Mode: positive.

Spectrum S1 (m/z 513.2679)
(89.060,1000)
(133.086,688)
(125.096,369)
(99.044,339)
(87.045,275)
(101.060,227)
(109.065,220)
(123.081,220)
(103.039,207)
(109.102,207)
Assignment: Fragments with one fitting formula: 125.096 C8H13O+, 99.044 C5H7O2+, 89.060 C4H9O2+. Commonly read as 89.060 (polyethylene glycol unit), though other structures fit. It comes off at 215 s.

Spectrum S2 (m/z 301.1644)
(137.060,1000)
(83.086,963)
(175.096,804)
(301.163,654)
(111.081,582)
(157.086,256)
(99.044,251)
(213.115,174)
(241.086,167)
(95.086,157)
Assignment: Tentative composition C15H25O6+. Estimated probability 0.77. It comes off at 217 s.

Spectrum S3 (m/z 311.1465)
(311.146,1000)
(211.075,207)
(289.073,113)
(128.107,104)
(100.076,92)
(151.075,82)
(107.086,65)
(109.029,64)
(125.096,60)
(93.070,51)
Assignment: The ion is C14H24NaO6+. This ion alone may not settle the call. Estimated probability 0.97. It comes off at 218 s.

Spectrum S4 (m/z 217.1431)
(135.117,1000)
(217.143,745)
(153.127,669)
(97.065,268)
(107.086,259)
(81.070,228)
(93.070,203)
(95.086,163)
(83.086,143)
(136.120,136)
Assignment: Mass differences fit CH2O2 + H2O to 153.127. [M+H]+ of C11H20O4, probably Undecanedioic acid, O=C(O)CCCCCCCCCC(=O)O. Likely class: Fatty Acyls. Estimated probability 0.76. It comes off at 219 s.
Ranked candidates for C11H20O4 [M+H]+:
  Undecanedioic acid, O=C(O)CCCCCCCCCC(=O)O, p=76%
  something else, p=24%

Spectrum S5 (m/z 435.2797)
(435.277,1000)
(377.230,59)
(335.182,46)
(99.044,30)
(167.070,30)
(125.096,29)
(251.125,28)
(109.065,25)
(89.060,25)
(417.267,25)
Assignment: Fragments with one fitting formula: 125.096 C8H13O+, 109.065 C7H9O+, 99.044 C5H7O2+. Candidate ion formulas, none certain: C19H39N4O7+ 0.11. It comes off at 220 s.

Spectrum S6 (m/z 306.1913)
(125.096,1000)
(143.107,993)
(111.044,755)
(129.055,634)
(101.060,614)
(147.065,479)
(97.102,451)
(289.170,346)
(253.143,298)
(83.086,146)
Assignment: Tentatively Mono(2-ethyl-5-carboxypentyl) adipate, CCC(CCCC(=O)O)COC(=O)CCCCC(=O)O or a related isomer (C14H24O6, [M+NH4]+). Estimated probability 0.51. It comes off at 220 s.
Ranked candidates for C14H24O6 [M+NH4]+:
  Mono(2-ethyl-5-carboxypentyl) adipate, CCC(CCCC(=O)O)COC(=O)CCCCC(=O)O, p=11%
  2-hydroxy-2-(4-hydroxyheptyl)-1,3-dioxonane-4,9-dione, CCCC(O)CCCC1(O)OC(=O)CCCCC(=O)O1, p=4%
  something else, p=85%

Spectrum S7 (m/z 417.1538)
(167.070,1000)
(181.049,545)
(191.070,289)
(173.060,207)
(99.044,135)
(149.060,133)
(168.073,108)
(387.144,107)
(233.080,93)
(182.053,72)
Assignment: Mass differences fit CH2O to 387.144. [M+H-H2O]+ of C22H26O9; best candidate, uncertain: Ciwujiatone, COc1cc(C(=O)C2COC(c3cc(OC)c(O)c(OC)c3)C2CO)cc(OC)c1O. Likely class: Furanoid lignans. Estimated probability 0.55. It comes off at 220 s.
Ranked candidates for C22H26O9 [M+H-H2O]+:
  Ciwujiatone, COc1cc(C(=O)C2COC(c3cc(OC)c(O)c(OC)c3)C2CO)cc(OC)c1O, p=55%
  COc1cc(C2OCC3C2COC3(O)c2cc(OC)c(O)c(OC)c2)cc(OC)c1O (in silico), p=3%
  something else, p=42%

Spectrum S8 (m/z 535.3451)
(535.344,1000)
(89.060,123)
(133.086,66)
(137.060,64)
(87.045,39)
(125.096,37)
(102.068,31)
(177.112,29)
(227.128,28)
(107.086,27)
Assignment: Fragments with one fitting formula: 107.086 C8H11+, 89.060 C4H9O2+, 87.045 C4H7O2+. Commonly read as 89.060 (polyethylene glycol unit), though other structures fit. It comes off at 222 s.

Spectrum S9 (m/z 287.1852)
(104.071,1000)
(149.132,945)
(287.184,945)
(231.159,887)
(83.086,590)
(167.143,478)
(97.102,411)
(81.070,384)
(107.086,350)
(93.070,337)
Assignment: Likely formula C15H26O5 ([M+H]+, ion C15H27O5+). Estimated probability 0.79. It comes off at 223 s.
Ranked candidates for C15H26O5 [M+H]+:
  12-(oxiran-2-ylmethoxy)-12-oxododecanoic acid, O=C(O)CCCCCCCCCCC(=O)OCC1CO1, p=22%
  O=C1CCCCCCCCCCC(=O)OC(CO)CO1 (in silico), p=4%
  something else, p=74%

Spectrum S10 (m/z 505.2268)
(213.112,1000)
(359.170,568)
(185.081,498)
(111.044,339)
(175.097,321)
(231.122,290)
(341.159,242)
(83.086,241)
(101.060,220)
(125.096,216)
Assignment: Mass differences fit C6H10O4 to 359.170. Tentative composition C23H37O12+. It comes off at 224 s.

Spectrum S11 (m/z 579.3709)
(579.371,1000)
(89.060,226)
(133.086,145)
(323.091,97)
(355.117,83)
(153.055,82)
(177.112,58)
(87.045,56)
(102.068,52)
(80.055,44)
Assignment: Fragments with one fitting formula: 89.060 C4H9O2+, 87.045 C4H7O2+. Commonly read as 89.060 (polyethylene glycol unit), though other structures fit. It comes off at 225 s.

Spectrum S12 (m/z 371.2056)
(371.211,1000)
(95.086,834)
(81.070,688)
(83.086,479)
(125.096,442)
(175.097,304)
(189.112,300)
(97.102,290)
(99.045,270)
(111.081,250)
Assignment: Fragments with one fitting formula: 95.086 C7H11+, 83.086 C6H11+, 81.070 C6H9+. Candidate ion formulas, none certain: C19H31O7+ 0.78. It comes off at 227 s.

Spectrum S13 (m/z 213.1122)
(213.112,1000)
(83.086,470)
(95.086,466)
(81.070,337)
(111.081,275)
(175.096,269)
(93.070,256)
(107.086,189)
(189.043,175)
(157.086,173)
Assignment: Mass differences fit C5H8O4 to 81.070. Likely formula C11H16O4 ([M+H]+, ion C11H17O4+). Estimated probability 0.75. It comes off at 228 s.
Ranked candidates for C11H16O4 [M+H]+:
  8-oxo-8-prop-2-ynoxyoctanoic acid, C#CCOC(=O)CCCCCCC(=O)O, p=42%
  something else, p=58%

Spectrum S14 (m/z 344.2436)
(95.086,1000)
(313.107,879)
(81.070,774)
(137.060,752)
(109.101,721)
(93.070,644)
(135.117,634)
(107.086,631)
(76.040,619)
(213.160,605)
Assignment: Tentative composition C18H34NO5+. Estimated probability 0.56. It comes off at 233 s.
Ranked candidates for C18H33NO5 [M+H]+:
  O=C(O)CNC(=O)CCCCCCCCC(=O)CCCCCCO (in silico), p=11%
  something else, p=89%

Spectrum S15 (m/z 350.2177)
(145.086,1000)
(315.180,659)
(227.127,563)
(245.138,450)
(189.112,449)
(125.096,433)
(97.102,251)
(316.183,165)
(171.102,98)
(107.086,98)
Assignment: Tentative composition C16H32NO7+. It comes off at 236 s.

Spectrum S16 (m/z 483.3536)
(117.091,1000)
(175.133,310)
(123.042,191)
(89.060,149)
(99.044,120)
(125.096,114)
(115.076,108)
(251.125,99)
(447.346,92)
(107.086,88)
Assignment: [M+H]+ of C24H50O9; probably PPG (8), CC(O)COC(C)COC(C)COC(C)COC(C)COC(C)COC(C)COC(C)CO or a near isomer. A better scan would help confirm this. Estimated probability 0.76. It comes off at 236 s.
Ranked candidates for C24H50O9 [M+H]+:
  PPG (8), CC(O)COC(C)COC(C)COC(C)COC(C)COC(C)COC(C)COC(C)CO, p=45%
  CC(O)COC(C)COC(C)COC(C)COCC(C)OCC(C)OCC(C)OCC(C)O, p=5%
  OCCCOCCCOCCCOCCCOCCCOCCCOCCCOCCCO, p=4%
  something else, p=46%

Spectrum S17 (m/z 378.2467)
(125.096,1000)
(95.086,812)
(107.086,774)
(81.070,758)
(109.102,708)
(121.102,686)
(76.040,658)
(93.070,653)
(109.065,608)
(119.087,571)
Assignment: Tentative composition C18H36NO7+. Estimated probability 0.69. It comes off at 236 s.

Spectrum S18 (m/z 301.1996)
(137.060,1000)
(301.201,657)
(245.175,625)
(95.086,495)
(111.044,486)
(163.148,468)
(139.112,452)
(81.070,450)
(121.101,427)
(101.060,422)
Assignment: Likely formula C16H28O5 ([M+H]+, ion C16H29O5+). Estimated probability 0.74. It comes off at 242 s.
Ranked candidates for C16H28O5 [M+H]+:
  13-(oxiran-2-ylmethoxy)-13-oxotridecanoic acid, O=C(O)CCCCCCCCCCCC(=O)OCC1CO1, p=13%
  3-hydroxy-1,5-dioxacyclooctadecane-6,18-dione, O=C1CCCCCCCCCCCC(=O)OCC(O)CO1, p=6%
  something else, p=81%

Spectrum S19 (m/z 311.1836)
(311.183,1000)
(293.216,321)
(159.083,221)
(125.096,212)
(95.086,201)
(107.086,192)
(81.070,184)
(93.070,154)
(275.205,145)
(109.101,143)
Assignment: Tentative composition C15H28NaO5+. This ion alone may not settle the call. Estimated probability 0.78. It comes off at 244 s.

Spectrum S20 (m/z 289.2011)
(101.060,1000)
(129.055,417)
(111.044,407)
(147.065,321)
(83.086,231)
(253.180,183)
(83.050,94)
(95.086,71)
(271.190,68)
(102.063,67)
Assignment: Mass differences fit 2 H2O to 253.180. Tentatively 6-(9-hydroxynonoxy)-6-oxohexanoic acid, O=C(O)CCCCC(=O)OCCCCCCCCCO or a related isomer (C15H28O5, [M+H]+). Estimated probability 0.51. It comes off at 244 s.
Ranked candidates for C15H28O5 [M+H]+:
  6-(9-hydroxynonoxy)-6-oxohexanoic acid, O=C(O)CCCCC(=O)OCCCCCCCCCO, p=37%
  something else, p=63%

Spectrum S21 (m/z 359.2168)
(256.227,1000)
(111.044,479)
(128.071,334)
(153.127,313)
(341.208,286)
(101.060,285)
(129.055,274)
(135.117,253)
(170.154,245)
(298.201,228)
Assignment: Mass differences fit H2O to 341.208. Fragments with one fitting formula: 135.117 C10H15+, 111.044 C6H7O2+, 101.060 C5H9O2+. Candidate ion formulas, none certain: C17H31N2O6+ 0.89. If right, neutral C17H30N2O6, [M+H]+. It comes off at 244 s.

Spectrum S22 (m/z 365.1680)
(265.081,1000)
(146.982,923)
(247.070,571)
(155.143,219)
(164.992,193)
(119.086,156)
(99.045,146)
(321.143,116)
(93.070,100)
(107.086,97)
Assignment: Fragments with one fitting formula: 119.086 C9H11+, 99.045 C5H7O2+, 93.070 C7H9+. It comes off at 247 s.

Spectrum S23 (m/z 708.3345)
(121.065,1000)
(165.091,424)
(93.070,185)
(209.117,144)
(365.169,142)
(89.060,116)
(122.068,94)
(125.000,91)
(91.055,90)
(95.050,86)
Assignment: Fragments with one fitting formula: 93.070 C7H9+, 91.055 C7H7+, 89.060 C4H9O2+. It comes off at 249 s.

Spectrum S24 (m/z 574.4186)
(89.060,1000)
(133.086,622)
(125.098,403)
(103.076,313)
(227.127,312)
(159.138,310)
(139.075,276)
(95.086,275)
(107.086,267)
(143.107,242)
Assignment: Fragments with one fitting formula: 159.138 C9H19O2+, 103.076 C5H11O2+, 89.060 C4H9O2+. Commonly read as 89.060 (polyethylene glycol unit), though other structures fit. It comes off at 249 s.

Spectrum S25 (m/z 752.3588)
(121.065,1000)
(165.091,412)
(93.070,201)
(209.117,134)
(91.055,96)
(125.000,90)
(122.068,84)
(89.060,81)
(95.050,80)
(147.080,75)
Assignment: Fragments with one fitting formula: 121.065 C8H9O+, 93.070 C7H9+, 91.055 C7H7+. It comes off at 250 s.

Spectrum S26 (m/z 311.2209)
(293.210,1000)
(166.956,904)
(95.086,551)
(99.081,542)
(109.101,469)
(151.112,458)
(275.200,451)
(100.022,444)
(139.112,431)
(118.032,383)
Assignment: Mass differences fit H2O to 293.210, 2 H2O to 275.200. Tentative composition C18H31O4+. Estimated probability 0.59. It comes off at 250 s.

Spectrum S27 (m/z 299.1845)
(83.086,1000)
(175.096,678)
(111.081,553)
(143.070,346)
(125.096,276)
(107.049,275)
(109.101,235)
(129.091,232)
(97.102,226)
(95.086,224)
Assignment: Tentative composition C16H27O5+. Estimated probability 0.81. It comes off at 252 s.

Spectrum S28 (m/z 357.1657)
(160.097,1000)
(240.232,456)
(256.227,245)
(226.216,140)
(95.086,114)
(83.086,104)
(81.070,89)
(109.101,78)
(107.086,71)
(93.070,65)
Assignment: Fragments with one fitting formula: 95.086 C7H11+, 83.086 C6H11+, 81.070 C6H9+. It comes off at 253 s.

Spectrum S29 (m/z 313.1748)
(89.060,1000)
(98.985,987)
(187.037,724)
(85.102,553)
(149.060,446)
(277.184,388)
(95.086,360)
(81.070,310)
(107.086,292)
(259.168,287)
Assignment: Fragments with one fitting formula: 95.086 C7H11+, 89.060 C4H9O2+, 85.102 C6H13+. Commonly read as 89.060 (polyethylene glycol unit), though other structures fit. It comes off at 254 s.

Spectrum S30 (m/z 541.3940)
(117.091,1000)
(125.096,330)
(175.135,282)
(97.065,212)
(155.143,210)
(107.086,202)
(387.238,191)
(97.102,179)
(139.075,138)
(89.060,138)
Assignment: Fragments with one fitting formula: 117.091 C6H13O2+, 107.086 C8H11+, 97.065 C6H9O+. It comes off at 255 s.

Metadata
Source given for the study: environmental samples
Instrument: Q-Exactive
Preparation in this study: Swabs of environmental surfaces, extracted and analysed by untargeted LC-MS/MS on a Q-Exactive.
Material: environmental swab
Setting: human habitat
Data set: MS Human Habitat Group 2
